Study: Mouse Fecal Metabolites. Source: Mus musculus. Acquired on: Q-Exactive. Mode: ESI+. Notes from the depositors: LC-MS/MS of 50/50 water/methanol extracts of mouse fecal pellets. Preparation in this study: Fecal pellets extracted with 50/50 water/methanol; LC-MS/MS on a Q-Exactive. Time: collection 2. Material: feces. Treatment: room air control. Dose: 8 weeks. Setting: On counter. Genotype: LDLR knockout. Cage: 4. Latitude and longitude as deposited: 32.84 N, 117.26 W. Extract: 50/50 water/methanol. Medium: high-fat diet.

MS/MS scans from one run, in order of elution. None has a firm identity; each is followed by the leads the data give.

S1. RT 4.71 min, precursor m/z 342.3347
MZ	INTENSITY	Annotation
57.071	1	C4H9+
60.081	3	C3H10N+
67.055	1
69.071	1	C5H9+
75.027	1
81.070	2	C6H9+
83.086	2	C6H11+
85.028	28	C4H5O2+
91.055	1
93.071	1
95.086	2	C7H11+
107.087	1
109.101	2	C8H13+
119.087	1
135.118	1
147.119	1
183.177	1
186.222	3	C12H28N+
202.180	3	C11H24NO2+
285.210	3
342.336	100	precursor
Annotation: Best ion formula, uncertain: C21H44NO2+. Confidence 0.86.

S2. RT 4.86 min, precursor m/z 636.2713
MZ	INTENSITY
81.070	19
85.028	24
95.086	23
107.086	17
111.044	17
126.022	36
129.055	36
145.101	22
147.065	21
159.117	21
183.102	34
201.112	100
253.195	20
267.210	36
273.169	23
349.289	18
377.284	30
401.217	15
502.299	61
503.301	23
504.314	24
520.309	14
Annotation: Small ions: 159.117 C12H15+, 145.101 C11H13+, 107.086 C8H11+, 95.086 C7H11+, 85.028 C4H5O2+, 81.070 C6H9+. Ranked ion formulas (unconfirmed): C28H48NO11P2+ 0.19.

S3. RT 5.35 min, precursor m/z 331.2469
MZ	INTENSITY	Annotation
55.055	13	C4H7+
57.070	17	C4H9+
58.066	35
67.055	5	C5H7+
71.086	22	C5H11+
76.039	8
81.070	10	C6H9+
83.049	6	C5H7O+
91.054	100	C7H7+
95.086	11	C7H11+
101.060	50	C5H9O2+
109.101	8	C8H13+
111.044	49	C6H7O2+
121.101	8	C9H13+
129.055	75	C6H9O3+
147.065	75	C6H11O4+
148.069	6
183.102	14
201.113	15	C10H17O4+
203.107	11
240.268	56
313.236	5	C18H33O4+ (loss of H2O)
Annotation: Best ion formula, uncertain: C18H35O5+. Confidence 0.61.

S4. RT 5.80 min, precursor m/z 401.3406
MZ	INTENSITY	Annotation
67.055	12	C5H7+
69.070	17	C5H9+
81.070	42	C6H9+
83.086	15	C6H11+
95.085	43	C7H11+
97.065	60	C6H9O+
97.102	10	C7H13+
107.087	15
109.065	52	C7H9O+
109.101	31	C8H13+
121.101	20	C9H13+
123.118	15
135.117	24	C10H15+
137.062	16
149.133	26	C11H17+
163.150	12
165.091	35	C10H13O2+
361.183	100
362.192	16
379.201	12
383.339	20
401.342	58	precursor
Annotation: Likely formula C27H44O2 ([M+H]+, ion C27H45O2+). Likely class: Steroids and steroid derivatives. This scan alone may not settle the call. Confidence 0.90.
Possible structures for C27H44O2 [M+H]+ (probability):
CC(C)CC(O)CC(C)C1CCC2C3CCC4=CC(=O)CCC4(C)C3CCC12C: 0.20
3-oxocholest-4-en-26-ol, CC(CO)CCCC(C)C1CCC2C3CCC4=CC(=O)CCC4(C)C3CCC12C: 0.07
CC(CCCC(C)(C)O)C1CCC2C3CC=C4CC(=O)CCC4(C)C3CCC12C: 0.03
not listed: 0.70
